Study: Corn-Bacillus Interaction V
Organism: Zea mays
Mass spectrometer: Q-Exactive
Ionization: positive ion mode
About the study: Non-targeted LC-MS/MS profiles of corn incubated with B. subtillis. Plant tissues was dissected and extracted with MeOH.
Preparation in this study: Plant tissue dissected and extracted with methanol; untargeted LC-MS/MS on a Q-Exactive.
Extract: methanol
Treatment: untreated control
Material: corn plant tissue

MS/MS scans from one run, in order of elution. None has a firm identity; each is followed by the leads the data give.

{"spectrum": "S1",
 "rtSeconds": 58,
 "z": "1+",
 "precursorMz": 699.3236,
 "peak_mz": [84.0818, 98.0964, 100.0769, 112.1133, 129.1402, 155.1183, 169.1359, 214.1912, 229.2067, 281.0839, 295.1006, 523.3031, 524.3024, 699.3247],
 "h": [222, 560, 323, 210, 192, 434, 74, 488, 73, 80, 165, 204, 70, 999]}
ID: Low-mass fragments fit 155.1183 C8H15N2O+, 98.0964 C6H12N+.

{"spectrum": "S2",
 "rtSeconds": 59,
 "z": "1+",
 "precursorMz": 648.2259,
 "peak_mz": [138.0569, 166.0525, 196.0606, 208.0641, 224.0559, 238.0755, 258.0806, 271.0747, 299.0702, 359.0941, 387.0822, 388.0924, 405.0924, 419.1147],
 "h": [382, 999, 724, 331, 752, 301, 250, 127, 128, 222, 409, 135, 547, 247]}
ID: Ion formula probably C26H38N3O16+. Another ion of the same compound would help confirm this.
Peaks: 166.0525 C11H6N2+• | 196.0606 C9H10NO4+ | 208.0641 C13H8N2O+• | 224.0559 C10H10NO5+ | 271.0747 C19H11O2+ | 299.0702 C20H11O3+ | 359.0941 C10H19N2O12+ | 419.1147 C12H23N2O14+

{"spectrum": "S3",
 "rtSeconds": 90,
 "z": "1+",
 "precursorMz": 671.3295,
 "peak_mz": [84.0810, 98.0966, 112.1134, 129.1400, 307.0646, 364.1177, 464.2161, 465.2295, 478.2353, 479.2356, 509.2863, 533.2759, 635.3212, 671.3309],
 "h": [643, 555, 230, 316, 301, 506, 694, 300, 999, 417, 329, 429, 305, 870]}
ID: Low-mass fragments fit 98.0966 C6H12N+, 84.0810 C5H10N+. Possible markers: 84.0810 (lysine or pipecolate immonium).

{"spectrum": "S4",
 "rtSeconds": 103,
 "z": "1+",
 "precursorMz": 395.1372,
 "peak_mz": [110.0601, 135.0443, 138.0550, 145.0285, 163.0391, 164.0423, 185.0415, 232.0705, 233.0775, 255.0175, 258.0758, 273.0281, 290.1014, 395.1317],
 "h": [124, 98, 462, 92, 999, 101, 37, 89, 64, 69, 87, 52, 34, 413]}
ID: Low-mass fragments fit 138.0550 C7H8NO2+, 110.0601 C6H8NO+.

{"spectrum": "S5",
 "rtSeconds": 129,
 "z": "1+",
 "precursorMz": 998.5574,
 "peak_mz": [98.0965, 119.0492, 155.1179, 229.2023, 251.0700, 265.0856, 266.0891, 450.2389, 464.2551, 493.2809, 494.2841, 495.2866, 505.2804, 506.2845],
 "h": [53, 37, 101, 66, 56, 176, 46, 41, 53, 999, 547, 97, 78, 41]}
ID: Low-mass fragments fit 155.1179 C8H15N2O+, 98.0965 C6H12N+.

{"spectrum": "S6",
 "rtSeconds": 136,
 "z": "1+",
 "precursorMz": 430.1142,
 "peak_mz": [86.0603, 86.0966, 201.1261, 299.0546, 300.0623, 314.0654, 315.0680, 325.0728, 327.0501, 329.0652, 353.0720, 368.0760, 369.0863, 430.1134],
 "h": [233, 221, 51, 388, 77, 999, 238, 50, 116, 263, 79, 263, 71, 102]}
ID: Low-mass fragments fit 86.0966 C5H12N+, 86.0603 C4H8NO+. Possible markers: 86.0966 (leucine or isoleucine immonium).

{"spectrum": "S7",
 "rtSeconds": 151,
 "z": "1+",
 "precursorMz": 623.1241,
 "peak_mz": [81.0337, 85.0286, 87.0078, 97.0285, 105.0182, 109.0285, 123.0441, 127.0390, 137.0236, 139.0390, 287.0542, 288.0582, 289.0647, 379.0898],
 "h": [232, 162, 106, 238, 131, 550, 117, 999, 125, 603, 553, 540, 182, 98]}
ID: Ion formula probably C27H27O17+.
Peaks: 81.0337 C5H5O+ | 85.0286 C4H5O2+ | 87.0078 C3H3O3+ | 97.0285 C5H5O2+ | 105.0182 C3H5O4+ | 109.0285 C6H5O2+ | 123.0441 C7H7O2+ | 127.0390 C6H7O3+ | 137.0236 C7H5O3+ | 139.0390 C7H7O3+ | 287.0542 C15H11O6+

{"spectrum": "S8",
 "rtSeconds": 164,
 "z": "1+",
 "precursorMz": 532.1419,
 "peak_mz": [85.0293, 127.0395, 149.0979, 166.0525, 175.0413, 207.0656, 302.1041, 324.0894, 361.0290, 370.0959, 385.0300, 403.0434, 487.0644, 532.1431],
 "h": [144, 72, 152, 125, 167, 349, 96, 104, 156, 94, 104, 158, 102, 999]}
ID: Ion formula probably C23H27NNaO12+. Another ion of the same compound would help confirm this.
Peaks: 85.0293 C4H5O2+ | 127.0395 C6H7O3+ | 207.0656 C11H11O4+ | 324.0894 C9H19NNaO10+ | 361.0290 C12H11NO12+• | 532.1431 precursor

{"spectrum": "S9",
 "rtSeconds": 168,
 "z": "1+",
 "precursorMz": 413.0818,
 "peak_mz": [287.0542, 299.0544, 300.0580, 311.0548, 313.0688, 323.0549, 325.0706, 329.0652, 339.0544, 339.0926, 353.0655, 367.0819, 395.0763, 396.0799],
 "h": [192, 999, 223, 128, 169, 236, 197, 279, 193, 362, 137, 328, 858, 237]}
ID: Likely iron adduct ion: FeC13H27NO8S+.

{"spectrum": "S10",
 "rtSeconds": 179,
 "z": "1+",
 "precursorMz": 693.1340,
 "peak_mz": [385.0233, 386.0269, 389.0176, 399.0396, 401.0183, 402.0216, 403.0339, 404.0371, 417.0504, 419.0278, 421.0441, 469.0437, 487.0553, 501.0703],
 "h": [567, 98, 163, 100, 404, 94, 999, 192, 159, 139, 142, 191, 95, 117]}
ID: Not annotated.

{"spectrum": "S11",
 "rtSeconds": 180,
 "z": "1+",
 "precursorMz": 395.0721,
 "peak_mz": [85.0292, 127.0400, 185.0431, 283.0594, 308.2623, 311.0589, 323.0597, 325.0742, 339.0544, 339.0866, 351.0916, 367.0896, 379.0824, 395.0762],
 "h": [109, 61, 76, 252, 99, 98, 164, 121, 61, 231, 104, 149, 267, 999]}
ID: Low-mass fragments fit 85.0292 C4H5O2+.

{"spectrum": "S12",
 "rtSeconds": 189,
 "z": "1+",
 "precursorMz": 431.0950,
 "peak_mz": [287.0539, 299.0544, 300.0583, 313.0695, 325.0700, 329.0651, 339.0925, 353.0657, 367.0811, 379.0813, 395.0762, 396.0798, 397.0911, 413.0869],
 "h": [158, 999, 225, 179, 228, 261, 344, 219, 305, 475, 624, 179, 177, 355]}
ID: Ion C21H19O10+, likely [M+H]+ of C21H18O10; structure open.
Structure candidates for C21H18O10 [M+H]+, most likely first: Derhamnosylmaysin, CC1OC(c2c(O)cc3oc(-c4ccc(O)c(O)c4)cc(=O)c3c2O)C(O)C(O)C1=O (0.12) | other (0.88)
Peaks: 287.0539 C15H11O6+ | 299.0544 C16H11O6+ | 313.0695 C17H13O6+ | 325.0700 C18H13O6+ | 329.0651 C17H13O7+ | 353.0657 C19H13O7+ (loss of C2H6O3) | 367.0811 C20H15O7+ (loss of CH2O2 + H2O) | 395.0762 C21H15O8+ (loss of 2 H2O) | 413.0869 C21H17O9+ (loss of H2O)

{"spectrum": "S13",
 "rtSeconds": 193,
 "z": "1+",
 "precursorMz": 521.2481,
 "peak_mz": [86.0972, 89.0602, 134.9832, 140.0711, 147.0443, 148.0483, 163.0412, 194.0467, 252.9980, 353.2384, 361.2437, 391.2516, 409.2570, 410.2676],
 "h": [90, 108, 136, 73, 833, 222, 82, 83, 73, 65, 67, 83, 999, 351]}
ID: Low-mass fragments fit 140.0711 C7H10NO2+, 89.0602 C4H9O2+, 86.0972 C5H12N+.

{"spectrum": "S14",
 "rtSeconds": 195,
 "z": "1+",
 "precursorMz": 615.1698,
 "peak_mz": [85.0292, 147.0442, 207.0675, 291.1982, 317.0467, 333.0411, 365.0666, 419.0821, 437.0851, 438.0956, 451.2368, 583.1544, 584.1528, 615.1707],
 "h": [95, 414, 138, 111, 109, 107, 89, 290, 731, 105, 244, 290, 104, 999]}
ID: Ion formula probably C28H32NaO14+.
Peaks: 85.0292 C4H5O2+ | 147.0442 C9H7O2+ | 317.0467 C10H14NaO10+ | 365.0666 C20H13O7+ | 419.0821 C16H19O13+ | 437.0851 C21H18NaO9+ | 584.1528 C27H29NaO13+• | 615.1707 precursor

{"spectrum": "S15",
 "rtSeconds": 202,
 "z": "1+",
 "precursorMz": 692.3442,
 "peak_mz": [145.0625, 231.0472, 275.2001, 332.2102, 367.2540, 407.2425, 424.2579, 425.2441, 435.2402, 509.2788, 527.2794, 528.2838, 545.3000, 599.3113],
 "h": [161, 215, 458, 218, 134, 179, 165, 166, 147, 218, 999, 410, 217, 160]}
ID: Not annotated.

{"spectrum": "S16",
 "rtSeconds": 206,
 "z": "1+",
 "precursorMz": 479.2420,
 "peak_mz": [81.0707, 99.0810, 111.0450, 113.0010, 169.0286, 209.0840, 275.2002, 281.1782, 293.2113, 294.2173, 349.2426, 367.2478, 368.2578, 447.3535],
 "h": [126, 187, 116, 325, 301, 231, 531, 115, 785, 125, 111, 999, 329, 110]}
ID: Low-mass fragments fit 99.0810 C6H11O+.

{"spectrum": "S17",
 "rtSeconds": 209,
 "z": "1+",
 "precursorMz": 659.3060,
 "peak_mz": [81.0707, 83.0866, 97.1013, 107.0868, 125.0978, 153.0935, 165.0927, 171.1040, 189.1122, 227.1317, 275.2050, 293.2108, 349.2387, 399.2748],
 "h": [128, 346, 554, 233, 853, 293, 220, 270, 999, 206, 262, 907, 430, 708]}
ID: Low-mass fragments fit 97.1013 C7H13+.

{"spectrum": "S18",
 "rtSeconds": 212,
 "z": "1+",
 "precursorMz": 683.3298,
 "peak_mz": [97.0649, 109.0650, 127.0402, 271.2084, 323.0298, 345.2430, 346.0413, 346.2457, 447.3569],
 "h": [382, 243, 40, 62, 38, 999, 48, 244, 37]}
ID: Low-mass fragments fit 109.0650 C7H9O+, 97.0649 C6H9O+.

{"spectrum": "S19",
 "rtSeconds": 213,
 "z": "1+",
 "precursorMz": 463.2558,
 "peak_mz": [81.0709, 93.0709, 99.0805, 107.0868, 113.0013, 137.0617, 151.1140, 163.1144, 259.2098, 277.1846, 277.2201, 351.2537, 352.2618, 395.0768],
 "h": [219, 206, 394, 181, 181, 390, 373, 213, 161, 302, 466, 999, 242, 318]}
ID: Low-mass fragments fit 99.0805 C6H11O+.

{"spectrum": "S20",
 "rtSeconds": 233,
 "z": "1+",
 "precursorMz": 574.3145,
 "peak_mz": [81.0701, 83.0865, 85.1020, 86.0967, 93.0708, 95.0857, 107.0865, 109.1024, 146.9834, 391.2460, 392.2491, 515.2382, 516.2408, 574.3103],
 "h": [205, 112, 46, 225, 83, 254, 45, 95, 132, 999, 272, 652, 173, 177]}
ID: A weak lead: LPC 18:2;O2, C26H50NO9P, [M+Na]+.
Peaks: 81.0701 C6H9+ | 83.0865 C6H11+ | 85.1020 C6H13+ | 86.0967 C5H12N+ | 93.0708 C7H9+ | 95.0857 C7H11+ | 107.0865 C8H11+ | 146.9834 C4H4O4P+ | 391.2460 C21H36NaO5+ | 515.2382 C23H41NaO9P+ (loss of C3H9N) | 574.3103 precursor

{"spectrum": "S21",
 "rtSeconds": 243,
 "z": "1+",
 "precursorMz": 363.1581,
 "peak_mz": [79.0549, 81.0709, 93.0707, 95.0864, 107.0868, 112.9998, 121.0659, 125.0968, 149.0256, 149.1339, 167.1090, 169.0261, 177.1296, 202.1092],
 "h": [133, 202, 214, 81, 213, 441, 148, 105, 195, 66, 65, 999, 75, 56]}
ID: Low-mass fragments fit 125.0968 C8H13O+, 79.0549 C6H7+.

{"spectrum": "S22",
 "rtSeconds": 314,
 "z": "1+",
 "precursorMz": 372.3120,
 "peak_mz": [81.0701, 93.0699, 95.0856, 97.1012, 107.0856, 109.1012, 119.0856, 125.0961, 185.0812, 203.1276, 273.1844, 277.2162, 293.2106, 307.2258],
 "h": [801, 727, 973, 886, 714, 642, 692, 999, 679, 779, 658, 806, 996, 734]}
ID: Ion formula probably C21H42NO4+.
Peaks: 81.0701 C6H9+ | 93.0699 C7H9+ | 95.0856 C7H11+ | 97.1012 C7H13+ | 107.0856 C8H11+ | 109.1012 C8H13+ | 119.0856 C9H11+ | 125.0961 C8H13O+ | 185.0812 C9H13O4+ | 203.1276 C10H19O4+ | 277.2162 C18H29O2+ (loss of C3H13NO2)

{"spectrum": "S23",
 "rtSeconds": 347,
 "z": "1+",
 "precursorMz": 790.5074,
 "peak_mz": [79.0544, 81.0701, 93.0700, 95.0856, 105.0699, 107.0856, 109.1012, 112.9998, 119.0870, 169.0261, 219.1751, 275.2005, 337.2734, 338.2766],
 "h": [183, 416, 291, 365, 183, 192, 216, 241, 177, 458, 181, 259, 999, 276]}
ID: Low-mass fragments fit 109.1012 C8H13+, 107.0856 C8H11+, 105.0699 C8H9+, 95.0856 C7H11+, 93.0700 C7H9+, 81.0701 C6H9+, 79.0544 C6H7+.

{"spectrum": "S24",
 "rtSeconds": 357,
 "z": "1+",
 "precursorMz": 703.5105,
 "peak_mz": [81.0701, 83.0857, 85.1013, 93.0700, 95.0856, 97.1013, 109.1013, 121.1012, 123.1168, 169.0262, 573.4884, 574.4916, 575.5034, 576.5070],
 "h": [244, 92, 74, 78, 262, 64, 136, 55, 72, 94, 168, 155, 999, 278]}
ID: Ion formula C38H73NO8P+; adduct and structure open. The selected precursor is its M+1 isotope peak.
